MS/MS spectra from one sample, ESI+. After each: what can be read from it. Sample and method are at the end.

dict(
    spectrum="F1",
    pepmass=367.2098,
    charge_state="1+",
    peak_list={167.1068: (1.00, "C10H15O2+"), 149.0962: (0.94, "C10H13O+"), 107.0855: (0.84, "C8H11+"), 315.2310: 0.56, 333.2423: 0.53, 303.1971: (0.37, "C19H27O3+"), 367.2087: (0.32, "C20H31O6+ (precursor)"), 285.1849: (0.31, "C19H25O2+"), 189.1636: (0.25, "C14H21+"), 121.1012: (0.21, "C9H13+"), 115.0389: (0.20, "C5H7O3+"), 219.1382: (0.19, "C14H19O2+"), 349.2024: (0.18, "C20H29O5+"), 147.1169: (0.18, "C11H15+")}
)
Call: Ion formula probably C20H31O6+. This ion alone may not settle the call. Retention 3.9 min.

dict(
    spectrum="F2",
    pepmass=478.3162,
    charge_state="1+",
    peak_list={379.2634: (1.00, "C26H35O2+"), 443.2754: 0.58, 95.0856: (0.56, "C7H11+"), 75.0266: 0.56, 109.1014: (0.50, "C8H13+"), 107.0856: (0.43, "C8H11+"), 81.0700: (0.43, "C6H9+"), 425.2639: 0.42, 149.0962: (0.42, "C10H13O+"), 407.2568: (0.39, "C27H35O3+"), 333.1737: 0.36, 121.1011: (0.36, "C9H13+"), 145.1012: (0.32, "C11H13+"), 133.1013: (0.29, "C10H13+")}
)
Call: Ion formula probably C27H44NO6+. Retention 4.0 min.

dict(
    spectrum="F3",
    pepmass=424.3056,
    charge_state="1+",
    peak_list={353.2478: (1.00, "C24H33O2+"), 371.2582: (0.85, "C24H35O3+"), 335.2365: (0.43, "C24H31O+"), 354.2511: 0.28, 372.2619: 0.28, 325.2520: (0.21, "C23H33O+"), 424.3062: (0.18, "C24H42NO5+ (precursor)"), 389.2687: (0.17, "C24H37O4+"), 229.1590: (0.14, "C16H21O+"), 336.2401: 0.13, 211.1482: (0.11, "C16H19+"), 293.1890: (0.11, "C21H25O+"), 317.2258: 0.09, 95.0856: (0.08, "C7H11+")}
)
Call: Likely 3-Dehydrocholic acid, CC(CCC(=O)O)C1CCC2C3C(O)CC4CC(=O)CCC4(C)C3CC(O)C12C or a close isomer (C24H38O5, [M+NH4]+). Likely class: Steroids and steroid derivatives. Retention 4.0 min.
Possible structures for C24H38O5 [M+NH4]+ (probability): 3-Dehydrocholic acid, CC(CCC(=O)O)C1CCC2C3C(O)CC4CC(=O)CCC4(C)C3CC(O)C12C (0.38) | other (0.62)

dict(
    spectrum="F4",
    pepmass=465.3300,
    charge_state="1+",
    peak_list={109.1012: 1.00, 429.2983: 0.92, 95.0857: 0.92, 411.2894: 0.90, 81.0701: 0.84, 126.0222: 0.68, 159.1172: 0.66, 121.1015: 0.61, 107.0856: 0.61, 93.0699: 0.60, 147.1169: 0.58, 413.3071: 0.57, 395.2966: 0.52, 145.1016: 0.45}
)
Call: Fragments with one fitting formula: 159.1172 C12H15+, 147.1169 C11H15+, 145.1016 C11H13+, 121.1015 C9H13+, 109.1012 C8H13+, 107.0856 C8H11+, 95.0857 C7H11+, 93.0699 C7H9+, 81.0701 C6H9+. Formula: undetermined. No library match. Retention 3.9 min.

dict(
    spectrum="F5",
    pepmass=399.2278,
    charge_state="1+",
    peak_list={168.1020: (1.00, "C9H14NO2+"), 274.1438: (0.48, "C16H20NO3+"), 293.1856: (0.37, "C16H25N2O3+"), 107.0492: (0.26, "C7H7O+"), 275.1755: (0.17, "C16H23N2O2+"), 399.2267: (0.16, "C23H31N2O4+ (precursor)"), 108.0809: (0.16, "C7H10N+"), 150.0914: (0.15, "C9H12NO+"), 214.1229: (0.12, "C14H16NO+"), 275.1465: 0.09, 95.0856: (0.08, "C7H11+"), 126.0915: (0.08, "C7H12NO+"), 169.1055: 0.08, 81.0701: (0.08, "C6H9+")}
)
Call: Likely formula C23H30N2O4 ([M+H]+, ion C23H31N2O4+). Retention 4.0 min.

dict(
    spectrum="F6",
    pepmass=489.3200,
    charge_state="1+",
    peak_list={489.3199: (1.00, "C27H46NaO6+ (precursor)"), 109.1014: (0.34, "C8H13+"), 121.1010: (0.32, "C9H13+"), 95.0857: (0.28, "C7H11+"), 107.0854: (0.26, "C8H11+"), 81.0702: (0.26, "C6H9+"), 145.1013: (0.22, "C11H13+"), 119.0855: (0.21, "C9H11+"), 147.1170: (0.19, "C11H15+"), 159.1170: (0.18, "C12H15+"), 149.0961: (0.17, "C10H13O+"), 471.3077: (0.17, "C27H44NaO5+"), 93.0700: (0.17, "C7H9+"), 135.1168: (0.16, "C10H15+")}
)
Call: Likely formula C27H46O6 ([M+Na]+, ion C27H46NaO6+). Retention 4.1 min.

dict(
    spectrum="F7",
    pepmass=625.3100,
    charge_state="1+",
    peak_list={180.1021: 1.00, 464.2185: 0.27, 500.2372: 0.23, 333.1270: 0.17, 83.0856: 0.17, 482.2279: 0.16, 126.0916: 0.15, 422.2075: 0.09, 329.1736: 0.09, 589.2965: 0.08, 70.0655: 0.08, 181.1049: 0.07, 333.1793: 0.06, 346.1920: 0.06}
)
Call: Fragments with one fitting formula: 126.0916 C7H12NO+, 83.0856 C6H11+, 70.0655 C4H8N+. Formula: undetermined. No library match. Retention 4.0 min.

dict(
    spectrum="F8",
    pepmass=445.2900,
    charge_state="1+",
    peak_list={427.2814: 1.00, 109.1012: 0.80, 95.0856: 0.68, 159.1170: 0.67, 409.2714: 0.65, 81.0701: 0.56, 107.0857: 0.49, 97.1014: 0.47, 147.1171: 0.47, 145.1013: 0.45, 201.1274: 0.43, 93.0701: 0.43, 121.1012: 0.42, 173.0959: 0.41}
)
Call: Neutral losses: H2O to 427.2814. Tentative formulas, best first: C22H41N2O7+ (92% of fragment height); C25H42NaO5+ (96% of fragment height). If right, neutral C22H40N2O7, [M+H]+. If C22H41N2O7+: main product ions: 427.2814 C22H39N2O6+, 409.2714 C22H37N2O5+, 201.1274 C14H17O+, 173.0959 C12H13O+, 159.1170 C12H15+, 147.1171 C11H15+, 145.1013 C11H13+, 121.1012 C9H13+, 109.1012 C8H13+, 107.0857 C8H11+, 97.1014 C7H13+, 95.0856 C7H11+, 93.0701 C7H9+, 81.0701 C6H9+. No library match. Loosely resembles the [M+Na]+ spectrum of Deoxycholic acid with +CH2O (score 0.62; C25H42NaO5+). Retention 4.1 min.

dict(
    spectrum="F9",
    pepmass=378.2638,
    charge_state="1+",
    peak_list={269.1897: (1.00, "C19H25O+"), 315.1954: (0.78, "C20H27O3+"), 251.1795: (0.40, "C19H23+"), 270.1931: 0.21, 316.1989: 0.20, 297.1844: (0.11, "C20H25O2+"), 252.1828: 0.09, 195.1170: (0.09, "C15H15+"), 95.0855: (0.05, "C7H11+"), 337.1780: 0.05, 360.2559: 0.05, 81.0700: (0.05, "C6H9+"), 175.1118: (0.04, "C12H15O+"), 279.1732: (0.04, "C20H23O+")}
)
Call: Likely formula C22H32O4 ([M+NH4]+, ion C22H36NO4+). Likely class: Prenol lipids. Retention 4.0 min.

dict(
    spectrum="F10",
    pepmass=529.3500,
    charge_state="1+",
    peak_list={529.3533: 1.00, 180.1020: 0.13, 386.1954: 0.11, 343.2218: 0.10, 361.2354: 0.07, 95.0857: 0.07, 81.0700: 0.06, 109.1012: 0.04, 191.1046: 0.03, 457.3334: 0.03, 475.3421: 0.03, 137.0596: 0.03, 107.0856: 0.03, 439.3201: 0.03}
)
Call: Fragments with one fitting formula: 109.1012 C8H13+, 107.0856 C8H11+, 95.0857 C7H11+, 81.0700 C6H9+. Formula: undetermined. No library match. Retention 4.1 min.

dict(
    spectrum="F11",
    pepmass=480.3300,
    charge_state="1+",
    peak_list={427.2838: (1.00, "C27H39O4+"), 409.2732: (0.79, "C27H37O3+"), 445.2954: (0.46, "C27H41O5+"), 95.0856: (0.42, "C7H11+"), 391.2628: (0.40, "C27H35O2+"), 159.1168: (0.30, "C12H15+"), 107.0855: (0.29, "C8H11+"), 119.0855: (0.27, "C9H11+"), 109.1012: (0.26, "C8H13+"), 81.0704: (0.26, "C6H9+"), 148.0753: 0.25, 145.1012: (0.23, "C11H13+"), 133.1012: (0.23, "C10H13+"), 267.1737: 0.22}
)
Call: Composition C27H46NO6+; not identified further. This scan alone may not settle the call. Retention 3.9 min.

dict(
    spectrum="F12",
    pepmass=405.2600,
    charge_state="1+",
    peak_list={369.2431: (1.00, "C24H33O3+"), 351.2325: (0.87, "C24H31O2+"), 387.2531: (0.53, "C24H35O4+"), 405.2635: (0.37, "C24H37O5+ (precursor)"), 253.1949: (0.32, "C19H25+"), 370.2476: 0.30, 333.2230: (0.26, "C24H29O+"), 81.0702: (0.25, "C6H9+"), 159.1173: (0.24, "C12H15+"), 95.0857: (0.23, "C7H11+"), 107.0854: (0.21, "C8H11+"), 157.1014: (0.21, "C12H13+"), 145.1016: (0.20, "C11H13+"), 352.2358: 0.20}
)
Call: Likely formula C24H36O5 ([M+H]+, ion C24H37O5+). Likely class: Steroids and steroid derivatives. Retention 4.0 min.
Possible structures for C24H36O5 [M+H]+ (probability): 12alpha-hydroxy-3,7-diketocholanic acid, CC(CCC(=O)O)C1CCC2C3C(=O)CC4CC(=O)CCC4(C)C3CC(O)C12C (0.15) | 3alpha,12alpha-Dihydroxy-6-oxo-5beta-chol-7-en-24-oic Acid, CC(CCC(=O)O)C1CCC2C3=CC(=O)C4CC(O)CCC4(C)C3CC(O)C21C (0.09) | 6,7-diketolithocholic acid, CC(CCC(=O)O)C1CCC2C3C(=O)C(=O)C4CC(O)CCC4(C)C3CCC12C (0.04) | 3alpha-Hydroxy-1,7-dioxo-5beta-cholan-24-oic Acid, CC(CCC(=O)O)C1CCC2C3C(=O)CC4CC(O)CC(=O)C4(C)C3CCC12C (0.04) | 2beta,3beta-Dihydroxy-6-oxo-5alpha-chol-7-en-24-oic acid, CC(CCC(=O)O)C1CCC2C3=CC(=O)C4CC(O)C(O)CC4(C)C3CCC21C (0.03) | other (0.65)

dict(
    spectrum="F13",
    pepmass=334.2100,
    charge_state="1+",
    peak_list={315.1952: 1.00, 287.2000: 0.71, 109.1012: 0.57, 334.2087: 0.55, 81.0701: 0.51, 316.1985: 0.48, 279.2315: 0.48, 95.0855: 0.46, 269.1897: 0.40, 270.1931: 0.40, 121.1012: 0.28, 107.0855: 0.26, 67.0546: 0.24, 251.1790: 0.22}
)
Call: Likely formula C20H28O4 ([M+H]+, ion C20H29O4+). The selected precursor is its M+1 isotope peak. Retention 4.0 min.

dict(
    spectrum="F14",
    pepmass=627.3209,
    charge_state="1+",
    peak_list={150.0915: (1.00, "C9H12NO+"), 275.1752: (0.79, "C16H23N2O2+"), 293.1855: (0.36, "C16H25N2O3+"), 166.0687: (0.25, "C9H12NS+"), 210.0584: (0.25, "C10H12NO2S+"), 335.1423: 0.24, 168.0478: (0.21, "C8H10NOS+"), 168.1021: (0.21, "C9H14NO2+"), 126.0914: (0.18, "C7H12NO+"), 276.1784: 0.13, 233.1650: (0.13, "C14H21N2O+"), 108.0809: (0.11, "C7H10N+"), 151.0950: 0.08, 291.1515: (0.08, "C16H23N2OS+")}
)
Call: Ion formula probably C33H47N4O6S+. Retention 4.0 min.

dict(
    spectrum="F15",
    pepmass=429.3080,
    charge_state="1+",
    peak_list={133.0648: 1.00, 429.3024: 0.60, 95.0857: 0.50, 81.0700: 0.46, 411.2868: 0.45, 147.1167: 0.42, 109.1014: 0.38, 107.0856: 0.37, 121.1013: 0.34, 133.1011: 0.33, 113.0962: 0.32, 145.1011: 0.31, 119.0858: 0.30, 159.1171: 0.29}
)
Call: Fragments with one fitting formula: 159.1171 C12H15+, 147.1167 C11H15+, 145.1011 C11H13+, 133.1011 C10H13+, 121.1013 C9H13+, 119.0858 C9H11+, 109.1014 C8H13+, 107.0856 C8H11+, 95.0857 C7H11+, 81.0700 C6H9+. Formula: undetermined. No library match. Retention 4.0 min.

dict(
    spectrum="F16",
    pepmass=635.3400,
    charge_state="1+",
    peak_list={202.0837: (1.00, "C10H13NNaO2+"), 315.1679: 0.79, 327.1678: 0.52, 148.0734: (0.32, "C7H11NNaO+"), 180.1022: (0.19, "C10H14NO2+"), 313.1508: 0.16, 617.3314: (0.16, "C33H46N4NaO6+"), 316.1725: 0.14, 203.0872: 0.08, 492.2485: 0.07, 325.1542: 0.06, 190.0842: (0.06, "C9H13NNaO2+"), 331.1627: 0.05, 67.0548: (0.05, "C5H7+")}
)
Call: Ion formula probably C33H48N4NaO7+. Retention 4.1 min.

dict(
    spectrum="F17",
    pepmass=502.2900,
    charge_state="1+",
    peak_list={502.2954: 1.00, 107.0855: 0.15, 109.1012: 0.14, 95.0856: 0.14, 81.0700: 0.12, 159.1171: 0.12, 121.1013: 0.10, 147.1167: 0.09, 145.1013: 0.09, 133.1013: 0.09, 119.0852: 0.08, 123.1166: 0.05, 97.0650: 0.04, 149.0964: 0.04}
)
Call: Fragments with one fitting formula: 159.1171 C12H15+, 147.1167 C11H15+, 145.1013 C11H13+, 133.1013 C10H13+, 123.1166 C9H15+, 121.1013 C9H13+, 119.0852 C9H11+, 109.1012 C8H13+, 107.0855 C8H11+, 95.0856 C7H11+, 81.0700 C6H9+. Tentative formulas, best first: C25H45NO7P+ (100% of fragment height). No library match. Retention 4.1 min.

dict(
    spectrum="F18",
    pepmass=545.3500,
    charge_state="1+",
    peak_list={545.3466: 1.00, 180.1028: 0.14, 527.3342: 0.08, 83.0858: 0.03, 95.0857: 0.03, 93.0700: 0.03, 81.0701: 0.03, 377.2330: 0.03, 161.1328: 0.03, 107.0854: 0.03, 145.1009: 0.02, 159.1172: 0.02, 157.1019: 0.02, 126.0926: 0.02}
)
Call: Fragments with one fitting formula: 161.1328 C12H17+, 159.1172 C12H15+, 157.1019 C12H13+, 145.1009 C11H13+, 107.0854 C8H11+, 95.0857 C7H11+, 93.0700 C7H9+, 83.0858 C6H11+, 81.0701 C6H9+. Formula: undetermined. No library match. Retention 3.9 min.

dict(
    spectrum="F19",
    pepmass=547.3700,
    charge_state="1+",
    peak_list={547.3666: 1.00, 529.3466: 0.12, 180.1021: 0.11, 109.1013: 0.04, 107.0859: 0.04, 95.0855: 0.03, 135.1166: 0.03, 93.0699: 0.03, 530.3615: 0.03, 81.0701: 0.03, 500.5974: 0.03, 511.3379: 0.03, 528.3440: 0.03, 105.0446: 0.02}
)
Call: Fragments with one fitting formula: 135.1166 C10H15+, 109.1013 C8H13+, 107.0859 C8H11+, 105.0446 C6H5N2+, 95.0855 C7H11+, 93.0699 C7H9+, 81.0701 C6H9+. Formula: undetermined. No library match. Retention 4.0 min.

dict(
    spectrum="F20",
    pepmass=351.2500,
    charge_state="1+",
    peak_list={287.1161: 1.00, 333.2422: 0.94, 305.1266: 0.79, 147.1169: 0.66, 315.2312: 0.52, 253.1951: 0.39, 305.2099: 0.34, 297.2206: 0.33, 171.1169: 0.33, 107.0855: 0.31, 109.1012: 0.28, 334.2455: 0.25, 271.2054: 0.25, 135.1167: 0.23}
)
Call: Neutral losses: C2H6O to 305.2099. Fragments with one fitting formula: 147.1169 C11H15+, 135.1167 C10H15+, 109.1012 C8H13+, 107.0855 C8H11+. Formula: undetermined. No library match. Retention 3.9 min.

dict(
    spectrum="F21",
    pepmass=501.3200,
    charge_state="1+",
    peak_list={501.3205: (1.00, "C30H45O6+ (precursor)"), 59.0496: (0.23, "C3H7O+"), 180.1020: 0.09, 117.0910: (0.09, "C6H13O2+"), 95.0856: (0.07, "C7H11+"), 429.3004: (0.07, "C27H41O4+"), 121.1015: (0.05, "C9H13+"), 109.1012: (0.05, "C8H13+"), 387.2551: (0.05, "C24H35O4+"), 126.0224: 0.05, 369.2432: (0.05, "C24H33O3+"), 133.1015: (0.04, "C10H13+"), 411.2915: (0.04, "C27H39O3+"), 145.1016: (0.04, "C11H13+")}
)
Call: Ion formula probably C30H45O6+. This scan alone may not settle the call. Retention 3.9 min.

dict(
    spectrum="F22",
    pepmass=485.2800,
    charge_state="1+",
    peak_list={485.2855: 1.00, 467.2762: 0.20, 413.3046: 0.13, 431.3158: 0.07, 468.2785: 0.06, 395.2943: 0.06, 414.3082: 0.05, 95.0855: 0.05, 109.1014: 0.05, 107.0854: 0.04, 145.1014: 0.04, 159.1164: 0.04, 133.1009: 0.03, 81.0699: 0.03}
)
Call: Fragments with one fitting formula: 159.1164 C12H15+, 145.1014 C11H13+, 133.1009 C10H13+, 109.1014 C8H13+, 107.0854 C8H11+, 95.0855 C7H11+, 81.0699 C6H9+. Formula: undetermined. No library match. Retention 4.1 min.

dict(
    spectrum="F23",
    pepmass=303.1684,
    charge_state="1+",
    peak_list={303.1694: (1.00, "C17H23N2O3+ (precursor)"), 243.1492: (0.87, "C15H19N2O+"), 244.1525: 0.15, 166.0863: (0.15, "C9H12NO2+"), 148.0758: (0.05, "C9H10NO+"), 230.1415: 0.05, 180.1021: (0.05, "C10H14NO2+"), 124.0758: (0.05, "C7H10NO+"), 285.1598: (0.04, "C17H21N2O2+")}
)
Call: [M+H]+ of C17H22N2O3; a weak lead is CCC1=C(C)C(=O)NC1=Cc1[nH]c(C)c(CCC(=O)O)c1C or something close to it. Likely class: Tetrapyrroles and derivatives. Retention 3.9 min.
Possible structures for C17H22N2O3 [M+H]+ (probability): CCC1=C(C)C(=O)NC1=Cc1[nH]c(C)c(CCC(=O)O)c1C (0.29) | CCC1=C(CC)C(=Cc2[nH]cc(CCC(=O)O)c2C)NC1=O (0.05) | CCC1=C(C)C(=O)NC1=Cc1cc(C)c(CCCC(=O)O)[nH]1 (0.04) | other (0.62)

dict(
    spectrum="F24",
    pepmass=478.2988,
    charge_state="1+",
    peak_list={75.0266: (1.00, "C3H7S+"), 478.2985: (0.63, "C27H44NO4S+ (precursor)"), 92.0528: (0.27, "C3H10NS+"), 425.2645: 0.25, 443.2737: 0.23, 323.2367: (0.21, "C23H31O+"), 209.1332: (0.19, "C16H17+"), 407.2559: 0.19, 95.0856: (0.17, "C7H11+"), 109.1012: (0.17, "C8H13+"), 351.2333: 0.17, 149.0964: (0.14, "C10H13O+"), 81.0700: (0.13, "C6H9+"), 139.0750: (0.12, "C8H11O2+")}
)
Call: Likely formula C27H43NO4S ([M+H]+, ion C27H44NO4S+). Likely class: Steroids and steroid derivatives. This scan alone may not settle the call. Retention 4.0 min.
Possible structures for C27H43NO4S [M+H]+ (probability): CSCCNC(=O)CCC(C)C1CCC2C3C(=O)CC4CC(O)CCC4(C)C3CC(=O)C12C (in silico) (0.13) | other (0.87)

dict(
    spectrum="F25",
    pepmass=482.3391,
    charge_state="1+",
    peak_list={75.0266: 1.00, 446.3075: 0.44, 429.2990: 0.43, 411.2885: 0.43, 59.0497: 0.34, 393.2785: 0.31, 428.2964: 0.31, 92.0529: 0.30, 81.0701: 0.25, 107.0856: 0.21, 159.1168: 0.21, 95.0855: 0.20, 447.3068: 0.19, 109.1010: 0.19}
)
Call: Fragments with one fitting formula: 159.1168 C12H15+, 109.1010 C8H13+, 107.0856 C8H11+, 95.0855 C7H11+, 81.0701 C6H9+, 59.0497 C3H7O+. Formula: undetermined. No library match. Retention 4.0 min.

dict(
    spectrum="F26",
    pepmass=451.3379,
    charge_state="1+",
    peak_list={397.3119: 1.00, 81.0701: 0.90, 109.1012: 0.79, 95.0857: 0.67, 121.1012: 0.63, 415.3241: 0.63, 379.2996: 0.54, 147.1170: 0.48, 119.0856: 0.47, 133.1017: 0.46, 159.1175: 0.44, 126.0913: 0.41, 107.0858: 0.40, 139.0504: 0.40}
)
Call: Fragments with one fitting formula: 159.1175 C12H15+, 147.1170 C11H15+, 133.1017 C10H13+, 121.1012 C9H13+, 119.0856 C9H11+, 109.1012 C8H13+, 107.0858 C8H11+, 95.0857 C7H11+, 81.0701 C6H9+. Formula: undetermined. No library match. Retention 4.1 min.

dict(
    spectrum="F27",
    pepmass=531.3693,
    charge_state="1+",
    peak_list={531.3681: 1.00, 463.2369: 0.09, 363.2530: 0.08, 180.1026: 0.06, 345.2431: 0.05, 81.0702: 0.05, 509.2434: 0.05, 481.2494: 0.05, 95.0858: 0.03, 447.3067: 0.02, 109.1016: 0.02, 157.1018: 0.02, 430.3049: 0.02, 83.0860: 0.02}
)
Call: Fragments with one fitting formula: 157.1018 C12H13+, 109.1016 C8H13+, 95.0858 C7H11+, 83.0860 C6H11+, 81.0702 C6H9+. Formula: undetermined. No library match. Retention 4.0 min.

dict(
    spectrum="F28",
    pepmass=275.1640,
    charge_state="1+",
    peak_list={275.1640: (1.00, "C17H23O3+ (precursor)"), 147.0806: (0.34, "C10H11O+"), 229.1588: (0.28, "C16H21O+"), 107.0492: (0.14, "C7H7O+"), 173.0962: (0.12, "C12H13O+"), 133.0648: (0.09, "C9H9O+"), 159.0806: (0.08, "C11H11O+"), 109.1012: (0.08, "C8H13+"), 194.0956: 0.06, 97.0649: (0.05, "C6H9O+"), 230.1622: 0.05, 121.0649: (0.05, "C8H9O+"), 95.0856: (0.05, "C7H11+"), 203.1014: 0.04}
)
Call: Tentatively Podocarpic acid, CC1(C(=O)O)CCCC2(C)c3cc(O)ccc3CCC12 (C17H22O3, [M+H]+). Likely class: Prenol lipids. Retention 4.0 min.
Possible structures for C17H22O3 [M+H]+ (probability): Podocarpic acid, CC1(C(=O)O)CCCC2(C)c3cc(O)ccc3CCC12 (0.61) | 13-Hydroxy-8,11,13-podocarpatrien-18-oic acid, CC1(C(=O)O)CCCC2(C)c3ccc(O)cc3CCC12 (0.09) | CC12CCC(=O)C=C1CCC1C2=CCCC1(C)C(=O)O (0.07) | other (0.23)

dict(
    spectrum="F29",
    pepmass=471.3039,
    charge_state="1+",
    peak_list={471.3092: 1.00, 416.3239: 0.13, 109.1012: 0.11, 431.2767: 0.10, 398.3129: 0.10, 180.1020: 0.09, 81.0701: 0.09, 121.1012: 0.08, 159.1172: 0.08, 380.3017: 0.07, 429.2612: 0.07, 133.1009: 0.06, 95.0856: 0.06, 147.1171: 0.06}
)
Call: Fragments with one fitting formula: 159.1172 C12H15+, 147.1171 C11H15+, 133.1009 C10H13+, 121.1012 C9H13+, 109.1012 C8H13+, 95.0856 C7H11+, 81.0701 C6H9+. Formula: undetermined. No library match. Retention 3.9 min.

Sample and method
Organism: Rattus norvegicus
Instrument: Q Exactive
Preparation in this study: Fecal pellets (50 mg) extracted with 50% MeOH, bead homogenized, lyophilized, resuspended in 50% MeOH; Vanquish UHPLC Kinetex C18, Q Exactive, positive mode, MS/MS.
Material: feces
Data set: ONR RatStudy
Accession: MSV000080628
